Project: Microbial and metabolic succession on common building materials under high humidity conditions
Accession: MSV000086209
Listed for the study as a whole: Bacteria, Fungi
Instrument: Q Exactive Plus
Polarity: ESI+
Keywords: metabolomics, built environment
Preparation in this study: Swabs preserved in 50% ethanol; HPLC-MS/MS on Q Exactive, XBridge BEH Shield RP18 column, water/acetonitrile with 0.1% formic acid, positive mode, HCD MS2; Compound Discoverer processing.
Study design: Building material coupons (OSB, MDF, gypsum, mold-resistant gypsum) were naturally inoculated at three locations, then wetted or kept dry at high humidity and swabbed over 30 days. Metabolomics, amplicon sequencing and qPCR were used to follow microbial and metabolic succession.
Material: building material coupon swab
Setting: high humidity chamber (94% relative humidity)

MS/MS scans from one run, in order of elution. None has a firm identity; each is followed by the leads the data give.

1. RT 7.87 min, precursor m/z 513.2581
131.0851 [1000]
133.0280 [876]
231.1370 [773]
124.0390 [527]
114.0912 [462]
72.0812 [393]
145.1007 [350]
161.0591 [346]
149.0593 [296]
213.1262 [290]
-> Formula candidates: C28H37N2O7+, score 0.39. Low-mass fragments fit 145.1007 C11H13+, 131.0851 C10H11+, 114.0912 C6H12NO+, 72.0812 C4H10N+.

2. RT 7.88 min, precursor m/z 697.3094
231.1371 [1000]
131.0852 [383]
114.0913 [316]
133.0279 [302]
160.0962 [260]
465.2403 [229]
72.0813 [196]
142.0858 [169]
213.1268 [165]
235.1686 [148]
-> Low-mass fragments fit 131.0852 C10H11+, 114.0913 C6H12NO+, 72.0813 C4H10N+.

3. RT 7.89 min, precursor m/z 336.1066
144.0651 [1000] C6H10NO3+
193.0490 [734] C10H9O4+
98.0602 [274] C5H8NO+
231.0652 [197] C13H11O4+
198.0898 [130]
289.0344 [72]
194.0518 [61]
-> Ion formula probably C16H18NO7+. (p = 0.70)

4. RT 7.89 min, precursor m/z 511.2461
231.1373 [1000] C15H19O2+
131.0853 [452] C10H11+
133.0281 [403] C8H5O2+
114.0913 [294] C6H12NO+
160.0963 [214] C7H14NO3+
161.0592 [213] C10H9O2+
72.0813 [201] C4H10N+
213.1267 [190] C15H17O+
145.1008 [158] C11H13+
465.2412 [155] C24H37N2O5S+
-> Likely formula C25H38N2O7S ([M+H]+, ion C25H39N2O7S+). (p = 0.81)

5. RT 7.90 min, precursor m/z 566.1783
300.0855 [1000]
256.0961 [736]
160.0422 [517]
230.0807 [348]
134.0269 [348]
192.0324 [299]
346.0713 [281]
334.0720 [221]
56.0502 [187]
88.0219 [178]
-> Formula candidates: C25H32N3O10S+, score 0.08. Low-mass fragments fit 56.0502 C3H6N+.

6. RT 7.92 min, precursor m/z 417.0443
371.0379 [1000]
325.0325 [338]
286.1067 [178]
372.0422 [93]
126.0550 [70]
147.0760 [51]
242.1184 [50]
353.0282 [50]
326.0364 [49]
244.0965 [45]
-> Formula candidates: C19H18BrN2O4+, score 0.18; C17H19Cl2N2O4S+, score 0.13. Low-mass fragments fit 147.0760 C5H11N2O3+, 126.0550 C6H8NO2+.

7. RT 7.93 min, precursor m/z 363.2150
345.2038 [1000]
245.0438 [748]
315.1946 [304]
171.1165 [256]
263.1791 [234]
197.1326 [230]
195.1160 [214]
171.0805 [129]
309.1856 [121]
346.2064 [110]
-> Composition C21H31O5+; not identified further.

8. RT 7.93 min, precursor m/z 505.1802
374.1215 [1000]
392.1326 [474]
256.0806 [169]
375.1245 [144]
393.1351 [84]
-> Formula candidates: C25H33N2O5S2+, score 0.12.

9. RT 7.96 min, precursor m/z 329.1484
329.1477 [1000] precursor
98.9844 [912]
312.1215 [669] C18H18NO4+
91.0544 [298] C7H7+
294.1106 [241]
149.0231 [186] C8H5O3+
101.0598 [136] C5H9O2+
230.0809 [131] C13H12NO3+
212.0693 [119]
313.1245 [96]
-> Ion formula probably C18H21N2O4+. (p = 0.59)

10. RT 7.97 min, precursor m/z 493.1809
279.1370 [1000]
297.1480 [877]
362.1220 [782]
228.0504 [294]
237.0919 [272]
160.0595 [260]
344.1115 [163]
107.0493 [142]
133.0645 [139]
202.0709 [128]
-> Formula candidates: C23H29N2O10+, score 0.13. Low-mass fragments fit 107.0493 C7H7O+.

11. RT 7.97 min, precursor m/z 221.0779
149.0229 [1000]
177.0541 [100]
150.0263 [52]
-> Ion formula probably C10H14NaO4+.

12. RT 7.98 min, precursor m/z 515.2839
161.0955 [1000] C11H13O+
145.1008 [688] C11H13+
133.1009 [637] C10H13+
253.1940 [501] C19H25+
299.1997 [419]
271.2045 [404] C19H27O+
187.1111 [336] C13H15O+
241.1941 [299] C18H25+
105.0700 [282] C8H9+
157.1005 [262] C12H13+
-> Ion formula probably C26H43O10+. (p = 0.63)

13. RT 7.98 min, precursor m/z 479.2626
145.1004 [1000] C11H13+
243.2093 [958] C18H27+
161.0952 [659] C11H13O+
253.1946 [611] C19H25+
271.2040 [482]
159.1165 [447] C12H15+
187.1118 [389] C13H15O+
105.0702 [380] C8H9+
299.1999 [326] C20H27O2+
133.1011 [310] C10H13+
-> Ion formula probably C26H39O8+. (p = 0.78)

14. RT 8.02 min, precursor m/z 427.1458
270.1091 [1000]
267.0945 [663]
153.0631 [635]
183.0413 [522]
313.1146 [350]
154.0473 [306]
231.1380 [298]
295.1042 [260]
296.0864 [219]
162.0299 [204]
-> Mass differences fit C5H8O4 to 295.1042.

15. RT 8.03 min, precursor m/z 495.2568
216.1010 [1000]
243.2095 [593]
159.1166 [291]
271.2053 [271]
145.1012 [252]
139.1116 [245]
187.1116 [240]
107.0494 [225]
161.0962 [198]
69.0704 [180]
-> Low-mass fragments fit 159.1166 C12H15+, 145.1012 C11H13+, 139.1116 C9H15O+, 107.0494 C7H7O+, 69.0704 C5H9+.

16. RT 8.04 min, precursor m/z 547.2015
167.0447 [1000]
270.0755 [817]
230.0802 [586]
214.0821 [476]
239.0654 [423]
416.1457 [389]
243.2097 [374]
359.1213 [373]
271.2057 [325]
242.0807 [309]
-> Unknown.

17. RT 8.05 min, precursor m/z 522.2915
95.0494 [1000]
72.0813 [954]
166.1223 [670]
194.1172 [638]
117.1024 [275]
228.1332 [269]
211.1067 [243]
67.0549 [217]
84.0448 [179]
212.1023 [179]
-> Low-mass fragments fit 117.1024 C5H13N2O+, 95.0494 C6H7O+, 84.0448 C4H6NO+, 72.0813 C4H10N+, 67.0549 C5H7+.

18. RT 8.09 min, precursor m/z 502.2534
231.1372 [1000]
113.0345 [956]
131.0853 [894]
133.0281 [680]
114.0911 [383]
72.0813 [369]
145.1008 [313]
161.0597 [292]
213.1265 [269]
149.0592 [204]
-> Formula candidates: C26H36N3O7+, score 0.18. Low-mass fragments fit 145.1008 C11H13+, 131.0853 C10H11+, 113.0345 C4H5N2O2+, 72.0813 C4H10N+.

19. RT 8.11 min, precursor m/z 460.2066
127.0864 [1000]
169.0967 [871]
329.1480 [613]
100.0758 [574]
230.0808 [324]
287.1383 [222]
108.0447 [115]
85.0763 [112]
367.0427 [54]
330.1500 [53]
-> Formula candidates: C23H30N3O7+, score 0.48. Low-mass fragments fit 127.0864 C6H11N2O+, 108.0447 C6H6NO+, 100.0758 C5H10NO+, 85.0763 C4H9N2+.

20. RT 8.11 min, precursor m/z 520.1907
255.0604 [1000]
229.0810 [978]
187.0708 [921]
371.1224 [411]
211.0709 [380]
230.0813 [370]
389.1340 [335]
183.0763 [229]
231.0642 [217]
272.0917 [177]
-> Formula candidates: C24H30N3O10+, score 0.11.

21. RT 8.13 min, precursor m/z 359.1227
231.0646 [1000] C13H11O4+
182.0445 [548] C8H8NO4+
230.0806 [488] C13H12NO3+
84.0448 [344] C4H6NO+
136.0390 [177] C7H6NO2+
130.0498 [151] C5H8NO3+
157.0605 [145] C6H9N2O3+
161.0594 [127] C10H9O2+
359.1206 [121] precursor
232.0680 [105]
-> Likely formula C18H18N2O6 ([M+H]+, ion C18H19N2O6+). (p = 0.75)

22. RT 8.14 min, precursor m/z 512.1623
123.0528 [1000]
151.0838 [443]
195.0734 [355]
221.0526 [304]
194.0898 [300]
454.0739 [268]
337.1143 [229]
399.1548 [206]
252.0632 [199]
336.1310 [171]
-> Mass differences fit C6H8O6 to 336.1310.

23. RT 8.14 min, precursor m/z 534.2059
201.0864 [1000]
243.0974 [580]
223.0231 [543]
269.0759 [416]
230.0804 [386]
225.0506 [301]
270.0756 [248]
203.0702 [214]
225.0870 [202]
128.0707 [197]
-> Formula candidates: C25H32N3O10+, score 0.10. Low-mass fragments fit 128.0707 C6H10NO2+.

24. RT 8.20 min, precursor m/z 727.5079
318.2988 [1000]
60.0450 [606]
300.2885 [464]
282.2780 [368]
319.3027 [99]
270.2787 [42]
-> Formula candidates: C39H71N2O10+, score 0.23. Low-mass fragments fit 60.0450 C2H6NO+.

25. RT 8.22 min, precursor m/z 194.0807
162.0544 [1000] C9H8NO2+
175.0750 [863]
194.0801 [712] precursor
108.0809 [688] C7H10N+
118.0650 [579] C8H8N+
135.0437 [393] C8H7O2+ from *c1ccc(C(=O)OC)cc1
150.0909 [371] C9H12NO+
120.0443 [306] C7H6NO+
176.0787 [238]
152.0701 [201] C8H10NO2+
-> [M+H]+ of C10H11NO3, probably methyl 4-acetamidobenzoate, COC(=O)c1ccc(NC(C)=O)cc1. (p = 0.72).
Structure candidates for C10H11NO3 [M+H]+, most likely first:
- methyl 4-acetamidobenzoate, COC(=O)c1ccc(NC(C)=O)cc1: 72%
- other: 28%

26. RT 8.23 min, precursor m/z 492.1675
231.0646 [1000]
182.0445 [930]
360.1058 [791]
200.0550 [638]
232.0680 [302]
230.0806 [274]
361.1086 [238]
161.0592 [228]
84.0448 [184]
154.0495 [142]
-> Formula candidates: C24H30NO8S+, score 0.34. Low-mass fragments fit 84.0448 C4H6NO+.

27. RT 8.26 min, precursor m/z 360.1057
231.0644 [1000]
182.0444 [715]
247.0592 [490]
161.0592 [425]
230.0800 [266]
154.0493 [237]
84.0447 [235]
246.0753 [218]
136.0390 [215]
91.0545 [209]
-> Formula candidates: C18H18NO7+, score 0.87. If right, neutral C18H17NO7, [M+H]+. Under C18H18NO7+: fragments: 247.0592 C13H11O5+, 246.0753 C13H12NO4+, 231.0644 C13H11O4+, 230.0800 C13H12NO3+, 182.0444 C8H8NO4+, 161.0592 C10H9O2+, 154.0493 C7H8NO3+, 136.0390 C7H6NO2+, 91.0545 C7H7+, 84.0447 C4H6NO+. Mass differences fit C5H7NO3 to 231.0644.

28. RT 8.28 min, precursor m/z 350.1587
260.1259 [1000]
201.0903 [487] C13H13O2+
245.1026 [344] C11H17O6+
173.0958 [327] C12H13O+
114.0548 [280] C5H8NO2+
187.0737 [227]
219.1012 [150] C13H15O3+
283.1190 [148] C17H17NO3+•
117.0699 [140] C9H9+
131.0853 [134] C10H11+
-> Ion formula probably C18H24NO6+. (p = 0.60)

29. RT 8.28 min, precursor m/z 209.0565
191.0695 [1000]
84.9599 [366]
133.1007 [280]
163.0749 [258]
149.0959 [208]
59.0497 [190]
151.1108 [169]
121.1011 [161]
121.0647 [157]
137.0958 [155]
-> Composition C12H10NaO2+; not identified further. Another ion of the same compound would help confirm this. Some main peaks are unassigned, so the spectrum may be mixed.

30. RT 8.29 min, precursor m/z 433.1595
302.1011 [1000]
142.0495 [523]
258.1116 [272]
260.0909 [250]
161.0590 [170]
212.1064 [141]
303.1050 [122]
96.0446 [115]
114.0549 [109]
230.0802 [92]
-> Low-mass fragments fit 142.0495 C6H8NO3+, 114.0549 C5H8NO2+, 96.0446 C5H6NO+.

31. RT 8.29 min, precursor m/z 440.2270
114.0913 [1000] C6H12NO+
72.0813 [991] C4H10N+
142.0861 [309] C7H12NO2+
217.1220 [263] C14H17O2+
118.0863 [247] C5H12NO2+
160.0964 [233] C7H14NO3+
229.1215 [205] C15H17O2+
187.0750 [177] C12H11O2+
173.1327 [125] C13H17+
245.1179 [120] C15H17O3+
-> Ion formula probably C22H34NO8+. (p = 0.51)

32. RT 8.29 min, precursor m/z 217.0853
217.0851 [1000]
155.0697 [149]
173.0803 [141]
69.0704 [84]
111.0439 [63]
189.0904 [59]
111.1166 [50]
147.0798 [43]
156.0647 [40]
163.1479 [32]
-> Composition C13H13O3+; not identified further.

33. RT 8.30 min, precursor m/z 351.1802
351.1794 [1000] precursor
260.1260 [754] C13H16N4O2+•
245.1026 [218] C12H13N4O2+
176.1178 [131] C10H14N3+
283.1180 [106] C15H15N4O2+
261.1288 [70]
217.0714 [54] C10H9N4O2+
135.0914 [44] C8H11N2+
-> Likely formula C20H22N4O2 ([M+H]+, ion C20H23N4O2+). (p = 0.84)

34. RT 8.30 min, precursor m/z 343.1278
230.0804 [1000] C13H12NO3+
229.0965 [443] C13H13N2O2+
60.0450 [282] C2H6NO+
88.0760 [261] C4H10NO+
282.2781 [146]
300.2888 [109]
231.0823 [84]
231.0652 [80] C13H11O4+
185.0592 [71] C12H9O2+
280.2637 [50]
-> Likely formula C18H18N2O5 ([M+H]+, ion C18H19N2O5+). This scan alone may not settle the call. (p = 0.71)
